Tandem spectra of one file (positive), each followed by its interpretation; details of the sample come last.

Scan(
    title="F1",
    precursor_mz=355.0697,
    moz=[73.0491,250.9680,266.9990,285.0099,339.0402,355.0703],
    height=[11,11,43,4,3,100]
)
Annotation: Reads as siloxane background ion. Eluted at 178 s.

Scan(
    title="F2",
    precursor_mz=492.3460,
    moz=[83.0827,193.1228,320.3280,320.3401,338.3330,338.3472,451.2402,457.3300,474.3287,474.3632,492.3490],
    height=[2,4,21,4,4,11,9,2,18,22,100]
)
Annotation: Tentative composition C25H51NO6P+. Eluted at 181 s.

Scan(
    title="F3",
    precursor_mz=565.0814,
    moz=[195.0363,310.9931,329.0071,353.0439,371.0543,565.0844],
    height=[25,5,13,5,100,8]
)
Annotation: Ranked ion formulas (unconfirmed): C27H22N2O8PS+ (96% of fragment height). Eluted at 182 s.

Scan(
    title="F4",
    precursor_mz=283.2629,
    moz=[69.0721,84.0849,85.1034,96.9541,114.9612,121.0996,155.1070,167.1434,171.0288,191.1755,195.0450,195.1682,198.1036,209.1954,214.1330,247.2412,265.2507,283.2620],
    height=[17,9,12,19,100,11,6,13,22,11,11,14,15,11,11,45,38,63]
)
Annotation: Ion C18H35O2+, likely [M+H]+ of C18H34O2; structure open. Some main peaks are unassigned, so the spectrum may be mixed. Eluted at 183 s.

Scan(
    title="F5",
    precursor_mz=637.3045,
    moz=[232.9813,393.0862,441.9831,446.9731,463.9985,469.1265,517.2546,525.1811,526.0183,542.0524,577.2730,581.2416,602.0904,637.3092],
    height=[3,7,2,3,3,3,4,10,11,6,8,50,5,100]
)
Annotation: Tentative composition C33H51O8P2+. This ion alone may not settle the call. Eluted at 184 s.
Peak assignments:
  393.0862: C15H23O8P2+
  517.2546: C32H38O4P+
  525.1811: C25H35O8P2+
  581.2416: C29H43O8P2+ loss of C4H8
  637.3092: C33H51O8P2+ (precursor)

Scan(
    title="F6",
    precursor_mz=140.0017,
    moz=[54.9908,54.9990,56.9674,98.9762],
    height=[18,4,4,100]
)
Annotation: Reads as inorganic or metal-containing ion. Eluted at 185 s.

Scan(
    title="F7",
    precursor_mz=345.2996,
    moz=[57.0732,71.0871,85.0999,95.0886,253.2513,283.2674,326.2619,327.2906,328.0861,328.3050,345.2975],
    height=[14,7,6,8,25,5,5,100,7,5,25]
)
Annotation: Tentatively the lipid MG 17:0 (C20H40O4, [M+H]+). This scan alone may not settle the call. Eluted at 186 s.
Peak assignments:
  253.2513: C17H33O+ loss of C3H8O3
  327.2906: C20H39O3+ loss of H2O
  345.2975: C20H41O4+ (precursor)

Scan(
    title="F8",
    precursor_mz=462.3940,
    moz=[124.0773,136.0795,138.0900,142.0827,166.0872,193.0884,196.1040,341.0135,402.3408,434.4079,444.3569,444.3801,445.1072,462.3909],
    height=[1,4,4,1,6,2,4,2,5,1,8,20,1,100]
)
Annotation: Tentative composition C29H52NO3+. This scan alone may not settle the call. Eluted at 186 s.

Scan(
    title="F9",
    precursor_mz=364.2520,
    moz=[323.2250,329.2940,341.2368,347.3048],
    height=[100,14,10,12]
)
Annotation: Ranked ion formulas (unconfirmed): C18H38NO4S+ (42% of fragment height). Eluted at 189 s.

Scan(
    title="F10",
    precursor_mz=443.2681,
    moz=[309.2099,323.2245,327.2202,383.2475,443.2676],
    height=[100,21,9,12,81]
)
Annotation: Ranked ion formulas (unconfirmed): C29H35N2O2+ (95% of fragment height). Neutral losses: C2H4O2 to 383.2475. Eluted at 189 s.

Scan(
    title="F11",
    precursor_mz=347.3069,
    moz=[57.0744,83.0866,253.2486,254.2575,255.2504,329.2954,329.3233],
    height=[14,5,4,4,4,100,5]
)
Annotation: Tentatively didecylphosphinic acid, CCCCCCCCCCP(=O)(O)CCCCCCCCCC or a related isomer (C20H43O2P, [M+H]+). Eluted at 191 s.
Structure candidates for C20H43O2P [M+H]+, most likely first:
  didecylphosphinic acid, CCCCCCCCCCP(=O)(O)CCCCCCCCCC: 0.59
  none of these: 0.41

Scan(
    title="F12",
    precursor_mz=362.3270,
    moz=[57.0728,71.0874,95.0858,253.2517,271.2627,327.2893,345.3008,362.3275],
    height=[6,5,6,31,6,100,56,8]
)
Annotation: Likely the lipid MG 17:0 (C20H40O4, [M+NH4]+). Eluted at 191 s.
Peak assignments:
  95.0858: C7H11+
  253.2517: C17H33O+
  271.2627: C17H35O2+ loss of C3H9NO2
  327.2893: C20H39O3+ loss of H2O + NH3
  345.3008: C20H41O4+ loss of NH3
  362.3275: C20H44NO4+ (precursor)

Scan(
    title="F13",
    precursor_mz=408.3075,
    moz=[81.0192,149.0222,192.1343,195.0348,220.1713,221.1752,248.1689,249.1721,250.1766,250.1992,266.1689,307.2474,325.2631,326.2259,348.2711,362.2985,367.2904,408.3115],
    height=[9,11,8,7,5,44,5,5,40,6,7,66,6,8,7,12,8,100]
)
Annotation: Tentative composition C24H42NO4+. This scan alone may not settle the call. Eluted at 196 s.

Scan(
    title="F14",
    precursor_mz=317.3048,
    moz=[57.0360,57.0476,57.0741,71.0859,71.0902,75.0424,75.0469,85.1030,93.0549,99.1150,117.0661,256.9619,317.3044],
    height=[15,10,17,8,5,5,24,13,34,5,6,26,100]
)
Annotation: Likely the lipid MG O-16:0 (C19H40O3, [M+H]+). Eluted at 198 s.

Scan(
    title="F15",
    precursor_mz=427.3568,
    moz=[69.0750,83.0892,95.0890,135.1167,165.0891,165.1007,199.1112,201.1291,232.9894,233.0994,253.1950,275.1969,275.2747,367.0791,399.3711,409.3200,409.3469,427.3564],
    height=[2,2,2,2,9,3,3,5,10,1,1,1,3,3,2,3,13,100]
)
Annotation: The ion is C29H47O2+. Eluted at 199 s.

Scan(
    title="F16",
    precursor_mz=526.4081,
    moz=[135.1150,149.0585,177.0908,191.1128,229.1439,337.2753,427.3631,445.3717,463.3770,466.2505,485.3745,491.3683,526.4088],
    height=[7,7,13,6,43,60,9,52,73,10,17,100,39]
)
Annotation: Tentative composition C30H56NO6+. Eluted at 200 s.
Peak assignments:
  177.0908: C11H13O2+
  229.1439: C12H21O4+
  337.2753: C21H37O3+
  463.3770: C29H51O4+ loss of CH5NO2
  526.4088: C30H56NO6+ (precursor)

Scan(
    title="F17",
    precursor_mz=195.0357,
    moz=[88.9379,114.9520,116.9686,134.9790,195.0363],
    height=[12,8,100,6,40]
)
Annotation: Reads as inorganic or metal-containing ion. Eluted at 201 s.

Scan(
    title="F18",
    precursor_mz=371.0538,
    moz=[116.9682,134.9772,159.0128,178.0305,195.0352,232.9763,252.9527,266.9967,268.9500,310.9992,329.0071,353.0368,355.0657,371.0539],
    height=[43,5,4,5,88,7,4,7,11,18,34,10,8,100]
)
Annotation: Reads as metal adduct ion. Eluted at 201 s.

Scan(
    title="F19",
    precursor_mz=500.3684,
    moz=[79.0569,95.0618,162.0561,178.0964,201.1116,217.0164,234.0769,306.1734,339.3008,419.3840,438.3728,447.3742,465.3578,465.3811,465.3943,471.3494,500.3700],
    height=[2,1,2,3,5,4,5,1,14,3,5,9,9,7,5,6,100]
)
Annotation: Ion C29H51NNaO4+, likely [M+Na]+ of C29H51NO4; structure open. This ion alone may not settle the call. Eluted at 202 s.
Peak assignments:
  162.0561: C9H8NO2+
  201.1116: C10H17O4+
  438.3728: C28H49NNaO+ loss of CH2O3
  447.3742: C28H49NO3+•
  500.3700: C29H51NNaO4+ (precursor)

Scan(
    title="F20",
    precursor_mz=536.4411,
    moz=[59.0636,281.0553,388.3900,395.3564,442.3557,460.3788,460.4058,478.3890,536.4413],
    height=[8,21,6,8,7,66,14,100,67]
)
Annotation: Ranked ion formulas (unconfirmed): C31H58N3O4+ (83% of fragment height). Eluted at 202 s.

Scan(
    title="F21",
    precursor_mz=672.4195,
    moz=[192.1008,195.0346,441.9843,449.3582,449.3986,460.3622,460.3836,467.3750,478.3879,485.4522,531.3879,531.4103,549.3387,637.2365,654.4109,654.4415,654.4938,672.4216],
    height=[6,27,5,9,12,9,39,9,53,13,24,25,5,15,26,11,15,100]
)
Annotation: Ranked ion formulas (unconfirmed): C33H64NNaO9P+ (79% of fragment height). The first would be C33H64NO9P as [M+Na]+. Under C33H64NNaO9P+: assigned ions: 654.4109 C33H62NNaO8P+, 460.3622 C25H50NO6+. Neutral losses: H2O to 654.4109. Eluted at 202 s.

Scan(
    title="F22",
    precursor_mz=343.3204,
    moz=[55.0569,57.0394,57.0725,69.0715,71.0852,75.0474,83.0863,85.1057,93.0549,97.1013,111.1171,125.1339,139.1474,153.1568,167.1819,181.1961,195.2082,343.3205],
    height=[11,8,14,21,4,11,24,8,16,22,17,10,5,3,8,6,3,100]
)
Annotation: Tentatively the lipid MG O-18:1 (C21H42O3, [M+H]+). Eluted at 206 s.

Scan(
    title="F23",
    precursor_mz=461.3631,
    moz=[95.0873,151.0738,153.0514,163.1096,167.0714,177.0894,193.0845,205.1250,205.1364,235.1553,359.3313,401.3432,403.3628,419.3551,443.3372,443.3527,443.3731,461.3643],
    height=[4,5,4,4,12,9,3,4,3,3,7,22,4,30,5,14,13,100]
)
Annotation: Tentative composition C29H49O4+. Eluted at 207 s.
Peak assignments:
  167.0714: C9H11O3+
  359.3313: C25H43O+
  401.3432: C27H45O2+ loss of C2H4O2
  419.3551: C27H47O3+ loss of C2H2O
  443.3527: C29H47O3+ loss of H2O
  461.3643: C29H49O4+ (precursor)

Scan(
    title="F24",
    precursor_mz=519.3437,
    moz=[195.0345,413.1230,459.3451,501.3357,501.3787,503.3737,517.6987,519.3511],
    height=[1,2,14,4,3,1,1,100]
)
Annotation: Ranked ion formulas (unconfirmed): C29H47N2O6+ (49% of fragment height); C34H47O4+ (49% of fragment height). The first would be C29H46N2O6 as [M+H]+. Neutral losses: H2O to 501.3357. Eluted at 207 s.

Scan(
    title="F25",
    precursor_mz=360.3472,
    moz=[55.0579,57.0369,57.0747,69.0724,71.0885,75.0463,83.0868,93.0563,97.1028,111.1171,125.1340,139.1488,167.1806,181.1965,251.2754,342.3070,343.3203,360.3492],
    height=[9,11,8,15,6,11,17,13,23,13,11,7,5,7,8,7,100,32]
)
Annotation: Tentatively the lipid MG O-18:1 (C21H42O3, [M+NH4]+). Eluted at 208 s.
Peak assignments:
  83.0868: C6H11+
  111.1171: C8H15+
  139.1488: C10H19+
  167.1806: C12H23+
  181.1965: C13H25+
  251.2754: C18H35+
  343.3203: C21H43O3+ loss of NH3
  360.3492: C21H46NO3+ (precursor)

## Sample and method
Organism or sample type: Rattus norvegicus
Material: mammary gland fat pad
Method: QTOF positive mode
Project: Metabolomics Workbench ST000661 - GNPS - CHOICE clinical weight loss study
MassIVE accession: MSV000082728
